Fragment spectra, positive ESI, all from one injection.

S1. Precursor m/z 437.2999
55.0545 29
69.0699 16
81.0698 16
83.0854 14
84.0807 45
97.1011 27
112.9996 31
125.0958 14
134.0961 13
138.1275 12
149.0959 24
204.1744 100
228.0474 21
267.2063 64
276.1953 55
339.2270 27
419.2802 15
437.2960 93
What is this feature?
Formula candidates: C24H41N2O5+ (score 0.60, explains 86%). If C24H41N2O5+: fragments: 339.2270 C18H31N2O4+, 276.1953 C17H26NO2+, 267.2063 C15H27N2O2+, 204.1744 C14H22N+, 149.0959 C10H13O+, 138.1275 C9H16N+, 134.0961 C9H12N+, 125.0958 C8H13O+, 97.1011 C7H13+, 84.0807 C5H10N+, 83.0854 C6H11+, 81.0698 C6H9+, 69.0699 C5H9+, 55.0545 C4H7+. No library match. RT = 2.7 min

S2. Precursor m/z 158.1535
56.0497 3 C3H6N+ (C6H14O lost)
57.0701 16 C4H9+ (C5H11NO lost)
67.0543 1
69.0698 2 C5H9+ (C4H11NO lost)
70.0651 3 C4H8N+ (C5H12O lost)
84.0442 3
84.0806 3 C5H10N+ (C4H10O lost)
86.0962 4 C5H12N+ (C4H8O lost)
95.0491 1
98.0599 1
102.0548 2
102.0911 40 C5H12NO+ (C4H8 lost)
112.0754 9
112.1118 11 C7H14N+ (C2H6O lost)
116.0704 1
116.1071 1
140.0703 2
158.1536 100 C9H20NO+ (precursor)
Best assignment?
Ion C9H20NO+, likely [M+H]+ of C9H19NO; structure open. RT = 2.7 min

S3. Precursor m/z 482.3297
75.0262 100 C3H7S+
81.0697 18 C6H9+
86.0962 24 C5H12N+
93.0697 15 C7H9+
95.0854 18 C7H11+
104.1068 66 C5H14NO+
105.0697 18 C8H9+
107.0853 18 C8H11+
119.0853 15 C9H11+
126.0217 38 C2H8NO3S+
128.0175 16
159.1166 14 C12H15+
209.1320 17 C16H17+
319.2414 15 C24H31+ (C3H17NO4S lost)
337.2518 30 C24H33O+ (C3H15NO3S lost)
428.2970 70 C27H42NOS+ (3 H2O lost)
446.3075 18 C27H44NO2S+ (2 H2O lost)
464.2738 47
What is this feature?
[M+H]+ of C27H47NO4S; a weak lead is CSCCNC1CCC2(C)C(C1)CC(O)C1C2CC(O)C2(C)C(C(C)CCC(=O)O)CCC12 or something close to it. RT = 2.7 min.
Chance of each structure for C27H47NO4S [M+H]+: 30% CSCCNC(=O)CCC(C)C1CCC2C3C(O)CC4CC(O)CCC4(C)C3CC(O)C12C; 26% CSCCNC(=O)CCC(C)C1CCC2C3C(O)C(O)C4CC(O)CCC4(C)C3CCC12C; 5% CSCCNC1CCC2(C)C(C1)CC(O)C1C2CC(O)C2(C)C(C(C)CCC(=O)O)CCC12; 39% not listed

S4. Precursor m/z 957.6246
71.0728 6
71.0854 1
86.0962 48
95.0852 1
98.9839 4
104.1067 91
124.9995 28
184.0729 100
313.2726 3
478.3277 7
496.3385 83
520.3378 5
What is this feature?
Fragments with one fitting formula: 104.1067 C5H14NO+, 86.0962 C5H12N+. Often a marker: 104.1067 (choline); isomers are possible. Formula: undetermined. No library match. RT = 2.9 min

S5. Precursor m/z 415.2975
55.0545 11 C4H7+
57.0701 9 C4H9+
67.0542 8 C5H7+
69.0698 13 C5H9+
81.0697 10 C6H9+
83.0853 8 C6H11+
87.0261 11 C4H7S+
95.0853 9 C7H11+
99.0260 10 C5H7S+
112.0390 7 C5H6NO2+
116.0162 12 C4H6NOS+
116.0526 19 C5H10NS+
119.0853 19 C9H11+
240.2681 9 C16H34N+ (C6H9NO3S lost)
298.2555 26 C18H36NS+ (C4H7NO3 lost)
312.2924 34
398.2713 16 C22H40NO3S+ (NH3 lost)
415.2978 100 C22H43N2O3S+ (precursor)
Which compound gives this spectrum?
Ion C22H43N2O3S+, likely [M+H]+ of C22H42N2O3S; structure open. RT = 3.3 min.
Chance of each structure for C22H42N2O3S [M+H]+: 17% CCCCCCCCCCCCCCCC1NC(C(=O)NC(C)C(=O)O)CS1 (in silico); 83% not listed

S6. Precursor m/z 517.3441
55.0544 14 C4H7+
67.0542 19 C5H7+
69.0698 13 C5H9+
81.0697 21 C6H9+
83.0853 9 C6H11+
87.0261 9 C4H7S+
95.0853 21 C7H11+
97.0105 19 C5H5S+
99.0261 10 C5H7S+
116.0526 15 C5H10NS+
120.0805 86 C8H10N+
166.0859 19 C9H12NO2+
206.0630 10 C11H12NOS+
266.2836 12 C18H36N+
324.2710 39 C20H38NS+ (C10H11NO3 lost)
414.3358 12 C27H44NO2+ (C3H5NOS lost)
500.3180 8 C30H46NO3S+ (NH3 lost)
517.3447 100 C30H49N2O3S+ (precursor)
Annotation?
Ion C30H49N2O3S+, likely [M+H]+ of C30H48N2O3S; structure open. Class: Carboxylic acids and derivatives. RT = 3.4 min.
Chance of each structure for C30H48N2O3S [M+H]+: 13% CCCCCCCCC=CCCCCCCCC1NC(C(=O)NC(Cc2ccccc2)C(=O)O)CS1 (in silico); 87% not listed

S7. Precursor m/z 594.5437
55.0545 11 C4H7+
57.0701 10 C4H9+
67.0542 14 C5H7+
69.0699 15 C5H9+
79.0539 7 C6H7+
81.0697 15 C6H9+
82.0650 20 C5H8N+
83.0853 11 C6H11+
86.0962 19 C5H12N+
95.0853 16 C7H11+
97.1010 8 C7H13+
104.1067 36 C5H14NO+
124.9995 9
184.0726 18 C9H12O4+•
264.2680 100 C18H34N+
265.2524 15 C18H33O+
282.2793 10 C18H36NO+
297.2774 17 C19H37O2+
What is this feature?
Best ion formula, uncertain: C37H72NO4+. RT = 4.7 min

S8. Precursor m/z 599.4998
67.0541 13 C5H7+
69.0699 3 C5H9+
70.8960 2
81.0698 9 C6H9+
93.0696 3 C7H9+
95.0854 9 C7H11+
105.0696 2 C8H9+
155.1561 2
201.0956 2
303.2311 3 C20H31O2+
315.2282 4 C19H32NaO2+
317.2451 16 C19H34NaO2+
439.3916 2 C29H52NaO+ (C8H16O3 lost)
507.9746 3
599.5006 100 C37H68NaO4+ (precursor)
Which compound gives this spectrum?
Best ion formula, uncertain: C37H68NaO4+. RT = 4.9 min

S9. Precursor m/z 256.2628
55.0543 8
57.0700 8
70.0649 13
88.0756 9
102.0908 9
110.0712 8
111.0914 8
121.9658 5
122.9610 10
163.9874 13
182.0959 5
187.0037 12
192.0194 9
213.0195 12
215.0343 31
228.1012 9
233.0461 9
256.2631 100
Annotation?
Best ion formula, uncertain: C16H34NO+. RT = 5.1 min

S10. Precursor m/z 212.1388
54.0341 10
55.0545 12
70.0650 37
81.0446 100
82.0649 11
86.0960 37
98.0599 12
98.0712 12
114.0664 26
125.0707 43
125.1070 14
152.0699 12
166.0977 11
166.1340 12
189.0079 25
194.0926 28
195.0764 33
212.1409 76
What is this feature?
Neutral losses: CH2O2 to 166.1340, C2H6O to 166.0977. Formula candidates: C10H18N3O2+ (score 0.77, explains 79%). The first would be C10H17N3O2 as [M+H]+. If C10H18N3O2+: main product ions: 166.1340 C9H16N3+, 166.0977 C8H12N3O+, 152.0699 C8H10NO2+, 125.1070 C7H13N2+, 125.0707 C6H9N2O+, 114.0664 C4H8N3O+, 98.0712 C4H8N3+, 98.0599 C5H8NO+, 86.0960 C5H12N+, 82.0649 C5H8N+, 81.0446 C4H5N2+, 70.0650 C4H8N+, 55.0545 C4H7+, 54.0341 C3H4N+. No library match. RT = 5.3 min

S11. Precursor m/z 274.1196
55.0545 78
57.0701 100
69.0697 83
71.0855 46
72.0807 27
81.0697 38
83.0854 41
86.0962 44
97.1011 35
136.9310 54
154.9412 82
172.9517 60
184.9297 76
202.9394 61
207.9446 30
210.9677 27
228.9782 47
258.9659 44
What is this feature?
Fragments with one fitting formula: 97.1011 C7H13+, 86.0962 C5H12N+, 83.0854 C6H11+, 81.0697 C6H9+, 72.0807 C4H10N+, 71.0855 C5H11+, 69.0697 C5H9+, 57.0701 C4H9+, 55.0545 C4H7+. Often a marker: 86.0962 (leucine or isoleucine immonium); isomers are possible. Formula: undetermined. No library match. RT = 5.8 min

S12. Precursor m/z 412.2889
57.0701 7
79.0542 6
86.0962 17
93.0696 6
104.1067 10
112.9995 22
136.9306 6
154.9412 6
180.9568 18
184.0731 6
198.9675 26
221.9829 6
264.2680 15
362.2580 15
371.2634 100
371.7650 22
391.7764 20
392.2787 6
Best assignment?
Fragments with one fitting formula: 104.1067 C5H14NO+, 93.0696 C7H9+, 86.0962 C5H12N+, 79.0542 C6H7+, 57.0701 C4H9+. Formula: undetermined. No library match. RT = 5.9 min

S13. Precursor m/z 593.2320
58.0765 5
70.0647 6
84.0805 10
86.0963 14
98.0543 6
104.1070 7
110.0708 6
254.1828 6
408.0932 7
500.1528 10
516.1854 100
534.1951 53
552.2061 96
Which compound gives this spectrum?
Fragments with one fitting formula: 110.0708 C5H8N3+, 104.1070 C5H14NO+, 86.0963 C5H12N+, 84.0805 C5H10N+, 70.0647 C4H8N+. Formula candidates: C28H37N2O12+ (score 0.27, explains 82%). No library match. RT = 6.0 min

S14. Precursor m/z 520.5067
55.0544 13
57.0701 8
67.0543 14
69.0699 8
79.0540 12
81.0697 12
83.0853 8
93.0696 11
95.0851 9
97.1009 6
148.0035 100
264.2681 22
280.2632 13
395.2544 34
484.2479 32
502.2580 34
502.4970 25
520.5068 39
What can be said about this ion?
Best ion formula, uncertain: C34H66NO2+. Much of the strong signal is not assigned to this ion. RT = 6.0 min

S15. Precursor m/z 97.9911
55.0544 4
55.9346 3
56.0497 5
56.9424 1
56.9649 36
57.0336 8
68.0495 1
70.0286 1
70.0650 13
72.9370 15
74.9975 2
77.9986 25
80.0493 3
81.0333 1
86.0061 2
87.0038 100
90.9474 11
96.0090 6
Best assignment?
Reads as magnesium adduct ion (MgC2H4NS+). RT = 7.5 min

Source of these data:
Species: Mus musculus
Mass spectrometer: Q Exactive
Study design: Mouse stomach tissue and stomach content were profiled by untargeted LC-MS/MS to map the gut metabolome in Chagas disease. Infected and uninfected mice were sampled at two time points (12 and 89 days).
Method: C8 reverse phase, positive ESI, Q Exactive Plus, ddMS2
Material: stomach tissue
Time: 89 days
Health: Chagas disease (infected)
Stomach position: left
Project: Mice GIMap Stomach Positive
Repository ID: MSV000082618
